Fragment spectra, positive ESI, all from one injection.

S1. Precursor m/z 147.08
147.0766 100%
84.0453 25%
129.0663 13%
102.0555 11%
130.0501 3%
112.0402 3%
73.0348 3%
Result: Formula: undetermined. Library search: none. Retention time: 15.8 min.

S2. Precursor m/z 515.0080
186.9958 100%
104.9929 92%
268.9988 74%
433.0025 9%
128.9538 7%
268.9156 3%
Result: Reads as salt cluster ion (C12H18O12Na7+). A better scan would help confirm this. Retention time: 16.5 min.

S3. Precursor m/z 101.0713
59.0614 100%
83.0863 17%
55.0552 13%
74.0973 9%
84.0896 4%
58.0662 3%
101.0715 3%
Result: Small ions: 59.0614 C2H7N2+, 55.0552 C4H7+. Formula: undetermined. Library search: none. Retention time: 16.1 min.

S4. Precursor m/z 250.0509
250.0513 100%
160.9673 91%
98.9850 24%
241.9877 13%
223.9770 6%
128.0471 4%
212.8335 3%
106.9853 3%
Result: Reads as inorganic or metal-containing ion. Retention time: 16.0 min.

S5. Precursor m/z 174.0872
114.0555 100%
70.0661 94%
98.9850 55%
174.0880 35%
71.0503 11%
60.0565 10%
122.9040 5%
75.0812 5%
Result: Small ions: 114.0555 C5H8NO2+, 71.0503 C4H7O+, 70.0661 C4H8N+. Formula: undetermined. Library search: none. Retention time: 16.2 min.

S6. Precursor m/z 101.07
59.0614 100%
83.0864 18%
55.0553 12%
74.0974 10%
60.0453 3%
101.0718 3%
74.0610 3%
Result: Small ions: 59.0614 C2H7N2+, 55.0553 C4H7+. Formula: undetermined. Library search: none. Retention time: 15.9 min.

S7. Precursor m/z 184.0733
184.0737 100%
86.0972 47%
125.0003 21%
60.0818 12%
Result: Small ions: 86.0972 C5H12N+, 60.0818 C3H10N+. Formula: undetermined. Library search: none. Retention time: 16.3 min.

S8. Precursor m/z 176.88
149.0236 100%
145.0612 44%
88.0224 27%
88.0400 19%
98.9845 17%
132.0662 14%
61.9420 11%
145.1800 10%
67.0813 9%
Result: Formula: undetermined. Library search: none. Retention time: 15.9 min.

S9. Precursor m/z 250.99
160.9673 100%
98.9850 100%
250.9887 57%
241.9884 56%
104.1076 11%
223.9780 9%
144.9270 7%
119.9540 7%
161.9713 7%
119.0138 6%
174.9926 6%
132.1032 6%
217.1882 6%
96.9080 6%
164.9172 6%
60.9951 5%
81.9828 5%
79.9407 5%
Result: Reads as inorganic or metal-containing ion. Retention time: 16.2 min.

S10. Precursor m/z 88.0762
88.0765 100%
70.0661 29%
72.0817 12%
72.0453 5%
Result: Small ions: 72.0817 C4H10N+, 72.0453 C3H6NO+, 70.0661 C4H8N+. Formula: undetermined. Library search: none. Retention time: 16.5 min.

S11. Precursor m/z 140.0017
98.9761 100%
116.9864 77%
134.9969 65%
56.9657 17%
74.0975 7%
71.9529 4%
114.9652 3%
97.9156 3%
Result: Reads as inorganic or metal-containing ion. Retention time: 16.2 min.

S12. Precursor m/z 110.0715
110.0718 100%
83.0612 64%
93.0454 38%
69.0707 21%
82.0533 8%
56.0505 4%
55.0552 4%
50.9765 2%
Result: Small ions: 93.0454 C5H5N2+, 83.0612 C4H7N2+, 69.0707 C5H9+, 56.0505 C3H6N+, 55.0552 C4H7+. Formula: undetermined. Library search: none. Retention time: 15.8 min.

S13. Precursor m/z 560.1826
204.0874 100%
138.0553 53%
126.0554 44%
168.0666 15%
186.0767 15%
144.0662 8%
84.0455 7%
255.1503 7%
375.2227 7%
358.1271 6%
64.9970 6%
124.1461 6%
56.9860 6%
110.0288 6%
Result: Small ions: 168.0666 C8H10NO3+, 144.0662 C6H10NO3+, 84.0455 C4H6NO+. Formula: undetermined. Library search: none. Retention time: 16.2 min.

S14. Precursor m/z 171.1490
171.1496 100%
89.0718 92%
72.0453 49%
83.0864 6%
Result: Small ions: 89.0718 C3H9N2O+, 83.0864 C6H11+, 72.0453 C3H6NO+. Formula: undetermined. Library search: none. Retention time: 15.8 min.

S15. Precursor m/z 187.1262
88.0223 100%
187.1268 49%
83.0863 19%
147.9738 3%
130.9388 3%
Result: Small ions: 83.0863 C6H11+. Formula: undetermined. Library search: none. Retention time: 16.1 min.

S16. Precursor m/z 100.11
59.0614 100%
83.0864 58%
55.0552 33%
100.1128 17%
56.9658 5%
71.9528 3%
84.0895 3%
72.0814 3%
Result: Formula: undetermined. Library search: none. Retention time: 16.3 min.

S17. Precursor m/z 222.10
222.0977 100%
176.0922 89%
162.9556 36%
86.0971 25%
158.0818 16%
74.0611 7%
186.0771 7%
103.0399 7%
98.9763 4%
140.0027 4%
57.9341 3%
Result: Small ions: 103.0399 C4H7O3+, 86.0971 C5H12N+, 74.0611 C3H8NO+. Formula: undetermined. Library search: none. Retention time: 16.3 min.

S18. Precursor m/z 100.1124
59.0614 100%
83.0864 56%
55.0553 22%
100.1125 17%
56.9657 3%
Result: Small ions: 83.0864 C6H11+, 55.0553 C4H7+. Formula: undetermined. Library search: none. Retention time: 16.1 min.

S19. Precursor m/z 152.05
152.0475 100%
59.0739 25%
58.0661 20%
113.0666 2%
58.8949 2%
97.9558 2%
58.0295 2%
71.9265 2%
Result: Small ions: 58.0661 C3H8N+, 58.0295 C2H4NO+. Formula: undetermined. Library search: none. Retention time: 16.1 min.

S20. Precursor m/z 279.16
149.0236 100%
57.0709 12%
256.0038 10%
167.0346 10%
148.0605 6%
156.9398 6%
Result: Small ions: 57.0709 C4H9+. Formula: undetermined. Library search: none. Retention time: 16.2 min.

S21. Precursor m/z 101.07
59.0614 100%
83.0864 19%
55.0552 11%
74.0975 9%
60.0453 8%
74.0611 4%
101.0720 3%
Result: Small ions: 60.0453 C2H6NO+, 59.0614 C2H7N2+, 55.0552 C4H7+. Formula: undetermined. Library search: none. Retention time: 16.3 min.

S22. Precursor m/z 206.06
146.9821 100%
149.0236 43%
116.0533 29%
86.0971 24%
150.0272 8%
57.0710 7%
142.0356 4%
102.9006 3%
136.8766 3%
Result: Small ions: 86.0971 C5H12N+, 57.0710 C4H9+. Formula: undetermined. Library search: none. Retention time: 16.4 min.

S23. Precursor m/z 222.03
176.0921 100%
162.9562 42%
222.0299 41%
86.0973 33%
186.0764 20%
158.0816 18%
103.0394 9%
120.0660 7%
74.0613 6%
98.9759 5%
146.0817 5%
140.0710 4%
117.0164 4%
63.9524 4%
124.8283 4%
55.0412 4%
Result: Small ions: 103.0394 C4H7O3+, 74.0613 C3H8NO+. Formula: undetermined. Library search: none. Retention time: 16.2 min.

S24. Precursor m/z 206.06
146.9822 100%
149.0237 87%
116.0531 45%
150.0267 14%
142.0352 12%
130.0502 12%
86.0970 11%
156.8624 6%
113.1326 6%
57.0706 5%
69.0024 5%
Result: Small ions: 130.0502 C5H8NO3+, 86.0970 C5H12N+, 57.0706 C4H9+. Formula: undetermined. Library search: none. Retention time: 15.8 min.

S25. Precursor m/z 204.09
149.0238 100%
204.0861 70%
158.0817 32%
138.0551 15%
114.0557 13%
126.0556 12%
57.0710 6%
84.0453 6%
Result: Small ions: 84.0453 C4H6NO+, 57.0710 C4H9+. Formula: undetermined. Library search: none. Retention time: 16.1 min.

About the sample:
MS platform: Q Exactive
Preparation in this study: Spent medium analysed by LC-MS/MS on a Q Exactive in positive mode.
Method: Q Exactive, positive mode, LC-MS/MS
Treatment: no bacteria (control)
Material: spent medium
Run type: medium control
Project: Avena isolates exudates uptake
